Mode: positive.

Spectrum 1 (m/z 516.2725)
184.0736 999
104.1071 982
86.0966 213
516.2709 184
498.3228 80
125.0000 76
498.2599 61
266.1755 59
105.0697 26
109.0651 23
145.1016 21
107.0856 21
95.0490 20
Tentatively the lipid LPC 17:5;O (C25H42NO8P, [M+H]+). (p = 0.74). RT = 439 s.
Peak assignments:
  516.2709 precursor
  266.1755 C15H24NO3+
  184.0736 C5H15NO4P+
  125.0000 C2H6O4P+
  104.1071 C5H14NO+
  86.0966 C5H12N+

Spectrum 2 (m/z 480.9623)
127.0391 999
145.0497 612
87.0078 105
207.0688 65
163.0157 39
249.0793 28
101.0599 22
Fragments with one fitting formula: 145.0497 C6H9O4+, 127.0391 C6H7O3+, 87.0078 C3H3O3+. RT = 467 s

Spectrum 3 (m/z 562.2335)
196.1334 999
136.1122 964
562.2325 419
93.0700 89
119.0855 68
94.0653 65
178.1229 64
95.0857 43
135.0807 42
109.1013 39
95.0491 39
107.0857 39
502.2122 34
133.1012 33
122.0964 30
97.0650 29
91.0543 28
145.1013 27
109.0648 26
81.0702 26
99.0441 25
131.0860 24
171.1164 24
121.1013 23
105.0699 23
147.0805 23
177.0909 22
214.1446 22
Formula candidates: C21H40NO16+ (100% of fragment height); C34H32N3O5+ (100% of fragment height). Assuming C21H40NO16+: assigned ions: 196.1334 C11H18NO2+, 178.1229 C11H16NO+, 135.0807 C9H11O+, 119.0855 C9H11+, 95.0857 C7H11+, 93.0700 C7H9+. RT = 466 s

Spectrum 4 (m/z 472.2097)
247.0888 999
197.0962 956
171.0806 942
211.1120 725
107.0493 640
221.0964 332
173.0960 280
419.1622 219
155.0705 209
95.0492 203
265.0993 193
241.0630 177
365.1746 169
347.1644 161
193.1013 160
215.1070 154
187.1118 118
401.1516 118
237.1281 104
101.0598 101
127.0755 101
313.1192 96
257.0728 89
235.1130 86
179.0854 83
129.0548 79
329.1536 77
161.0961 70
Best ion formula, uncertain: C23H35ClNO7+. (p = 0.65). RT = 451 s.
Peak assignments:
  419.1622 C23H28ClO5+
  401.1516 C23H26ClO4+
  365.1746 C20H28ClNO3+•
  347.1644 C20H26ClNO2+•
  265.0993 C15H18ClO2+
  257.0728 C16H14ClO+
  247.0888 C15H16ClO+
  241.0630 C12H14ClO3+
  237.1281 C17H17O+
  221.0964 C16H13O+
  215.1070 C14H15O2+
  211.1120 C15H15O+
  197.0962 C14H13O+
  193.1013 C15H13+
  187.1118 C13H15O+
  179.0854 C14H11+
  173.0960 C12H13O+
  171.0806 C12H11O+
  161.0961 C11H13O+
  155.0705 C8H11O3+
  129.0548 C6H9O3+
  127.0755 C7H11O2+
  107.0493 C7H7O+
  101.0598 C5H9O2+
  95.0492 C6H7O+

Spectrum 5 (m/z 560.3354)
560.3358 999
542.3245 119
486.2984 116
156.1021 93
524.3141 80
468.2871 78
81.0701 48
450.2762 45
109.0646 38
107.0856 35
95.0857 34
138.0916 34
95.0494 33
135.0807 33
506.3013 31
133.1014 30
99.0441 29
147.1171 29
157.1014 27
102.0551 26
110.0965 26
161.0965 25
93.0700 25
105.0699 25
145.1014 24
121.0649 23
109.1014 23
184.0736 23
Precursor loses H2O to 542.3245, 2 H2O to 524.3141. Formula candidates: C28H51NO8P+ (100% of fragment height). The first would be C28H50NO8P as [M+H]+. Assuming C28H51NO8P+: assigned ions: 542.3245 C28H49NO7P+, 524.3141 C28H47NO6P+, 486.2984 C25H45NO6P+, 468.2871 C25H43NO5P+, 450.2762 C25H41NO4P+, 184.0736 C5H15NO4P+, 161.0965 C11H13O+, 157.1014 C12H13+, 156.1021 C8H14NO2+, 147.1171 C11H15+, 138.0916 C8H12NO+, 135.0807 C9H11O+, 133.1014 C10H13+, 121.0649 C8H9O+, 110.0965 C7H12N+, 109.1014 C8H13+, 109.0646 C7H9O+, 107.0856 C8H11+, 105.0699 C8H9+, 102.0551 C4H8NO2+, 99.0441 C5H7O2+, 95.0857 C7H11+, 95.0494 C6H7O+, 93.0700 C7H9+, 81.0701 C6H9+. RT = 440 s

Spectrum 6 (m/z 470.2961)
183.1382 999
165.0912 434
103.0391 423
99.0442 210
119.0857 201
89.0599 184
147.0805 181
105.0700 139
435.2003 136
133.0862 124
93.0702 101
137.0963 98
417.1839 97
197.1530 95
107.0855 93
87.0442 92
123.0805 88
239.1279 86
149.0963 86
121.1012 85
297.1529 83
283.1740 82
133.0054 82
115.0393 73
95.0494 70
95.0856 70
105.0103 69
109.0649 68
Ion C21H44NO10+, likely [M+NH4]+ of C21H40O10; structure open. This scan alone may not settle the call. (p = 0.84). RT = 447 s.
Peak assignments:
  239.1279 C13H19O4+
  197.1530 C12H21O2+
  183.1382 C11H19O2+
  165.0912 C10H13O2+
  149.0963 C10H13O+
  147.0805 C10H11O+
  137.0963 C9H13O+
  133.0862 C6H13O3+
  123.0805 C8H11O+
  121.1012 C9H13+
  119.0857 C9H11+
  115.0393 C5H7O3+
  109.0649 C7H9O+
  107.0855 C8H11+
  105.0700 C8H9+
  103.0391 C4H7O3+
  99.0442 C5H7O2+
  95.0856 C7H11+
  95.0494 C6H7O+
  93.0702 C7H9+
  89.0599 C4H9O2+
  87.0442 C4H7O2+

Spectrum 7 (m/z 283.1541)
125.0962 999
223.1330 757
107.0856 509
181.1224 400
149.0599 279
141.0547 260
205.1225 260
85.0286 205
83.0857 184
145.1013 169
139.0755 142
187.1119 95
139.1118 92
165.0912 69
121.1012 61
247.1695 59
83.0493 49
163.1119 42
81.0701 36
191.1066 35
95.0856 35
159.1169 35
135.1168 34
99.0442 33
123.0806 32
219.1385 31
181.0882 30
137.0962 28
Ion C15H23O5+, likely [M+H]+ of C15H22O5; structure open. (p = 0.89). RT = 471 s.
Peak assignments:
  223.1330 C13H19O3+
  205.1225 C13H17O2+
  187.1119 C13H15O+
  181.1224 C11H17O2+
  165.0912 C10H13O2+
  163.1119 C11H15O+
  149.0599 C9H9O2+
  141.0547 C7H9O3+
  139.1118 C9H15O+
  139.0755 C8H11O2+
  125.0962 C8H13O+
  121.1012 C9H13+
  107.0856 C8H11+
  85.0286 C4H5O2+
  83.0857 C6H11+
  83.0493 C5H7O+

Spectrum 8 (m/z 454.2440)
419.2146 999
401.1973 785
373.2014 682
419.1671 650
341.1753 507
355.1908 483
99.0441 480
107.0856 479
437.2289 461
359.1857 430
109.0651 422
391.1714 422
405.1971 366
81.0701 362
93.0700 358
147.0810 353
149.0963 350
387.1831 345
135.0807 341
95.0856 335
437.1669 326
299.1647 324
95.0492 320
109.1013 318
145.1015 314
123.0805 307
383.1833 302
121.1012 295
Ion formula C23H36NO8+; adduct and structure open. (p = 1.00). RT = 439 s.
Peak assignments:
  401.1973 C23H29O6+
  373.2014 C22H29O5+
  359.1857 C21H27O5+
  355.1908 C22H27O4+
  341.1753 C21H25O4+
  149.0963 C10H13O+
  147.0810 C10H11O+
  135.0807 C9H11O+
  123.0805 C8H11O+
  121.1012 C9H13+
  109.1013 C8H13+
  109.0651 C7H9O+
  107.0856 C8H11+
  99.0441 C5H7O2+
  95.0856 C7H11+
  95.0492 C6H7O+
  93.0700 C7H9+
  81.0701 C6H9+

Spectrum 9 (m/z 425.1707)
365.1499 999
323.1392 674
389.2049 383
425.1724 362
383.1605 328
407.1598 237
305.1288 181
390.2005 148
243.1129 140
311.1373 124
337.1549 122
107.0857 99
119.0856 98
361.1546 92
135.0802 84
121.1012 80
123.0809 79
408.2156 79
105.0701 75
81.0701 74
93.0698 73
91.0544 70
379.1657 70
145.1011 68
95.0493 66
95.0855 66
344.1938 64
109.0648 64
Ion C23H25N2O6+, likely [M+H]+ of C23H24N2O6; structure open. (p = 0.85). RT = 460 s.
Peak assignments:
  425.1724 precursor
  407.1598 C23H23N2O5+
  383.1605 C21H23N2O5+
  379.1657 C22H23N2O4+
  365.1499 C21H21N2O4+
  361.1546 C22H21N2O3+
  337.1549 C20H21N2O3+
  323.1392 C19H19N2O3+
  311.1373 C15H21NO6+•
  305.1288 C19H17N2O2+
  243.1129 C14H15N2O2+
  135.0802 C9H11O+
  123.0809 C8H11O+
  121.1012 C9H13+
  119.0856 C9H11+
  109.0648 C7H9O+
  107.0857 C8H11+
  105.0701 C8H9+
  95.0855 C7H11+
  95.0493 C6H7O+
  93.0698 C7H9+
  91.0544 C7H7+
  81.0701 C6H9+

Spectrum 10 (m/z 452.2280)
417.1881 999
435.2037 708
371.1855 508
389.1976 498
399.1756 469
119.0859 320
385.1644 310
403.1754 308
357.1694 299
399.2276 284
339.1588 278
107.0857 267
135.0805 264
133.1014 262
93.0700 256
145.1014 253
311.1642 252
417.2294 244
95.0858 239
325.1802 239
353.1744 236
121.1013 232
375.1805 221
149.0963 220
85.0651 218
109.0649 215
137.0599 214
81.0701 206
Ion C23H34NO8+, likely [M+NH4]+ of C23H30O8; structure open. (p = 0.98). RT = 442 s.
Peak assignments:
  403.1754 C22H27O7+
  385.1644 C22H25O6+
  375.1805 C21H27O6+
  371.1855 C22H27O5+
  357.1694 C21H25O5+
  353.1744 C22H25O4+
  339.1588 C21H23O4+
  325.1802 C21H25O3+
  311.1642 C20H23O3+
  149.0963 C10H13O+
  137.0599 C8H9O2+
  135.0805 C9H11O+
  133.1014 C10H13+
  121.1013 C9H13+
  119.0859 C9H11+
  109.0649 C7H9O+
  107.0857 C8H11+
  95.0858 C7H11+
  93.0700 C7H9+
  85.0651 C5H9O+
  81.0701 C6H9+

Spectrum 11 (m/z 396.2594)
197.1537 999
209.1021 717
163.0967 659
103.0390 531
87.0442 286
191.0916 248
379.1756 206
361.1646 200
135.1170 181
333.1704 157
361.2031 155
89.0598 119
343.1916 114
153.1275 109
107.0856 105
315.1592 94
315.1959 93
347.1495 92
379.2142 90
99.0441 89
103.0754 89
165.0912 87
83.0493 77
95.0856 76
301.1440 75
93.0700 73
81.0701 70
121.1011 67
Ion C18H38NO8+, likely [M+NH4]+ of C18H34O8; structure open. (p = 0.73). RT = 463 s.
Peak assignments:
  209.1021 C8H17O6+
  197.1537 C12H21O2+
  191.0916 C8H15O5+
  165.0912 C10H13O2+
  163.0967 C7H15O4+
  153.1275 C10H17O+
  135.1170 C10H15+
  121.1011 C9H13+
  107.0856 C8H11+
  103.0754 C5H11O2+
  103.0390 C4H7O3+
  99.0441 C5H7O2+
  95.0856 C7H11+
  93.0700 C7H9+
  89.0598 C4H9O2+
  87.0442 C4H7O2+
  83.0493 C5H7O+
  81.0701 C6H9+

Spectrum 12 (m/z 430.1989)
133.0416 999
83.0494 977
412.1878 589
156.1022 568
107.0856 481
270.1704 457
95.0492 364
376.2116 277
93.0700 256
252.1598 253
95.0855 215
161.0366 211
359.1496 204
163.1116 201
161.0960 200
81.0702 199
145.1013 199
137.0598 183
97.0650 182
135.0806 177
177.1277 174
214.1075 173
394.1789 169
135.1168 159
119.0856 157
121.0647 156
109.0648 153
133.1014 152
Precursor loses H2O to 412.1878, 2 H2O to 394.1789. Formula candidates: C20H33NO7P+ (95% of fragment height). The first would be C20H32NO7P as [M+H]+. Assuming C20H33NO7P+: main product ions: 412.1878 C20H31NO6P+, 394.1789 C20H29NO5P+, 270.1704 C14H24NO4+, 252.1598 C14H22NO3+, 214.1075 C10H16NO4+, 177.1277 C12H17O+, 163.1116 C11H15O+, 161.0960 C11H13O+, 161.0366 C6H10O3P+, 156.1022 C8H14NO2+, 137.0598 C8H9O2+, 135.1168 C10H15+, 135.0806 C9H11O+, 133.1014 C10H13+, 121.0647 C8H9O+, 119.0856 C9H11+, 109.0648 C7H9O+, 107.0856 C8H11+, 97.0650 C6H9O+, 95.0855 C7H11+, 95.0492 C6H7O+, 93.0700 C7H9+, 83.0494 C5H7O+, 81.0702 C6H9+. RT = 471 s

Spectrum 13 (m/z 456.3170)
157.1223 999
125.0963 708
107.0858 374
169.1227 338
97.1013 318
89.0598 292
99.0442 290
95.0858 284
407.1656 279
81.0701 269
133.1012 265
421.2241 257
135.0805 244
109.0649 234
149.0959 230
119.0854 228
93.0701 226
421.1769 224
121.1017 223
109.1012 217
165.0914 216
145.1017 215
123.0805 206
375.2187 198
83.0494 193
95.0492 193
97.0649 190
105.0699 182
Ion C21H46NO9+, likely [M+NH4]+ of C21H42O9; structure open. Likely class: Fatty Acyls. This scan alone may not settle the call. (p = 0.93). RT = 467 s.
Peak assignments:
  169.1227 C10H17O2+
  165.0914 C10H13O2+
  157.1223 C9H17O2+
  149.0959 C10H13O+
  135.0805 C9H11O+
  133.1012 C10H13+
  125.0963 C8H13O+
  123.0805 C8H11O+
  121.1017 C9H13+
  119.0854 C9H11+
  109.1012 C8H13+
  109.0649 C7H9O+
  107.0858 C8H11+
  105.0699 C8H9+
  99.0442 C5H7O2+
  97.1013 C7H13+
  97.0649 C6H9O+
  95.0858 C7H11+
  95.0492 C6H7O+
  93.0701 C7H9+
  89.0598 C4H9O2+
  83.0494 C5H7O+
  81.0701 C6H9+

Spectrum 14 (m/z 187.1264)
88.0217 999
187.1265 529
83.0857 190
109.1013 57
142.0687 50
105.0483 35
[M+H]+ of C9H18N2S, probably 3-cyclohexyl-1,1-dimethylthiourea, CN(C)C(=S)NC1CCCCC1. (p = 0.75). RT = 432 s.
Peak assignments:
  187.1265 precursor
  142.0687 C7H12NS+
  109.1013 C8H13+
  88.0217 C3H6NS+
  83.0857 C6H11+ (piece *C1CCCCC1)
Structure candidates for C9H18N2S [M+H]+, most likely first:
  3-cyclohexyl-1,1-dimethylthiourea, CN(C)C(=S)NC1CCCCC1, p=0.75
  something else, p=0.25

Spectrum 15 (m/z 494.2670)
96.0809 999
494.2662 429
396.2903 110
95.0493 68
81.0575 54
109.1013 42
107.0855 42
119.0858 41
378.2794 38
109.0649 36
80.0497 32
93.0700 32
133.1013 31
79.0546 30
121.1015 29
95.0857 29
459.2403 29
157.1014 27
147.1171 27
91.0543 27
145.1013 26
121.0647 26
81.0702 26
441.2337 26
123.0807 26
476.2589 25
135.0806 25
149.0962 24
Precursor loses H3PO4 to 396.2903. Formula candidates: C26H41NO6P+ (92% of fragment height). The first would be C26H40NO6P as [M+H]+. Assuming C26H41NO6P+: assigned ions: 396.2903 C26H38NO2+, 119.0858 C9H11+, 109.1013 C8H13+, 107.0855 C8H11+, 96.0809 C6H10N+, 95.0493 C6H7O+. RT = 453 s

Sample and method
Source given for the study: Ocean Environmental Samples
Mass spectrometer: Q Exactive
Method: Q Exactive
Study: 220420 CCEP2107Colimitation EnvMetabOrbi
Keywords: Ocean
